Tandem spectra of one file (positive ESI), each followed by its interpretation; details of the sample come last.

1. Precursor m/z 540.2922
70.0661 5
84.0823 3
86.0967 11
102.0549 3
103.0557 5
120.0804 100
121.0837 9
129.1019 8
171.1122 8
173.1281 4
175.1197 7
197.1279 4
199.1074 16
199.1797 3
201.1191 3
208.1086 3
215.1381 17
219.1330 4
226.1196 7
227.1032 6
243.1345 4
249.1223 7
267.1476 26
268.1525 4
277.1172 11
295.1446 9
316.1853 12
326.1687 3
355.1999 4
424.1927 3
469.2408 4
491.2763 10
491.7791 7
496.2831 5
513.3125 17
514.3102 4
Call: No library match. Formula: undetermined. By mass alone: 120.0804 C8H10N+, 86.0967 C5H12N+, 70.0661 C4H8N+. Elutes at 3.4 min.

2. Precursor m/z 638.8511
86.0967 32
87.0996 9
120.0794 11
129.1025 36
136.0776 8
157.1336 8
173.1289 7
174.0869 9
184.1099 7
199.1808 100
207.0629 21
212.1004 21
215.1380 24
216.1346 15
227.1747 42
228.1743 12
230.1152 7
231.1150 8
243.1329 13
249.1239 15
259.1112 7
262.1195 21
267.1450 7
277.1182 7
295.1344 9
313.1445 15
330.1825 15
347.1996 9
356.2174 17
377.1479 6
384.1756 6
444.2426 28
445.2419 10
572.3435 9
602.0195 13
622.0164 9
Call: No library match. Formula: undetermined. By mass alone: 129.1025 C6H13N2O+, 86.0967 C5H12N+. Elutes at 3.5 min.

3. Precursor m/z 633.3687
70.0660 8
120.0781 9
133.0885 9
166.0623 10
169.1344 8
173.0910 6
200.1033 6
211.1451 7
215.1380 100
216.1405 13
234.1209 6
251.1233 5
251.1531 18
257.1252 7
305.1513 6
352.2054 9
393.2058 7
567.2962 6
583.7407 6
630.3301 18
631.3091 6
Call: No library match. Formula: undetermined. By mass alone: 169.1344 C9H17N2O+, 70.0660 C4H8N+. Elutes at 3.9 min.

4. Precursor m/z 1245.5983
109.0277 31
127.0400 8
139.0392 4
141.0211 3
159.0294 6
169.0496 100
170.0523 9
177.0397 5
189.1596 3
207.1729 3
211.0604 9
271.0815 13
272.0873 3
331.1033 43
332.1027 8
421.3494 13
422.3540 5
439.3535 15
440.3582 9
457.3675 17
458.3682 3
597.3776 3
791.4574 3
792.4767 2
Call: Tentatively Soyasaponin Ah, CC(=O)OCC1OC(OC2C(O)COC(OC3C(O)C(C)(C)CC4C5=CCC6C7(C)CCC(OC8OC(C(=O)O)C(O)C(O)C8OC8OCC(O)C(O)C8O)C(C)(CO)C7CCC6(C)C5(C)CCC43C)C2O)C(OC(C)=O)C(OC(C)=O)C1OC(C)=O or a related isomer (C60H92O27, [M+H]+). Likely class: Prenol lipids. Elutes at 5.2 min.
Possible structures for C60H92O27 [M+H]+ (probability): Soyasaponin Ah, CC(=O)OCC1OC(OC2C(O)COC(OC3C(O)C(C)(C)CC4C5=CCC6C7(C)CCC(OC8OC(C(=O)O)C(O)C(O)C8OC8OCC(O)C(O)C8O)C(C)(CO)C7CCC6(C)C5(C)CCC43C)C2O)C(OC(C)=O)C(OC(C)=O)C1OC(C)=O, p=0.69; other, p=0.31
Assigned peaks: 109.0277 C6H5O2+; 159.0294 C6H7O5+; 169.0496 C8H9O4+; 177.0397 C6H9O6+; 211.0604 C10H11O5+; 271.0815 C12H15O7+; 331.1033 C14H19O9+; 421.3494 C23H49O6+; 439.3535 C30H47O2+; 457.3675 C30H49O3+

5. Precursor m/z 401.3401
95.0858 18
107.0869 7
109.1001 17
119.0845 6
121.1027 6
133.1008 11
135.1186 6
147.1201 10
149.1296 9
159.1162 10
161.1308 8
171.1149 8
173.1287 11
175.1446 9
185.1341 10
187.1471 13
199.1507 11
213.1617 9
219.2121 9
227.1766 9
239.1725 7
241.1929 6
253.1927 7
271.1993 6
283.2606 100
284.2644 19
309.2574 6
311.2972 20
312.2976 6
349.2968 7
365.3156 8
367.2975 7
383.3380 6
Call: Ion formula probably C27H45O2+. This scan alone may not settle the call. Elutes at 6.7 min.
Possible structures for C27H44O2 [M+H]+ (probability): alfacalcidol, C=C1C(=CC=C2CCCC3(C)C2CCC3C(C)CCCC(C)C)CC(O)CC1O, p=0.08; CC(=O)OC1CCC2(C)C(=CCC3C2CCC2(C)C(C(C)CC(C)C)CCC32)C1, p=0.03; other, p=0.89
Assigned peaks: 95.0858 C7H11+; 109.1001 C8H13+; 119.0845 C9H11+; 133.1008 C10H13+; 159.1162 C12H15+; 187.1471 C14H19+; 241.1929 C18H25+; 283.2606 C18H35O2+; 367.2975 C26H39O+ loss of CH6O

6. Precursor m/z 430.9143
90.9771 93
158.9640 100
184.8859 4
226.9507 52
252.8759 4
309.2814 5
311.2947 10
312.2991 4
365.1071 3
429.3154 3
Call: Reads as salt cluster ion (C6H6O12Na7+). Elutes at 12.2 min.

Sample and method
Organism or sample type: Acinonyx jubatus
MS platform: maXis
This injection: time: day 14 of diet change; health: healthy; material: feces
Dataset: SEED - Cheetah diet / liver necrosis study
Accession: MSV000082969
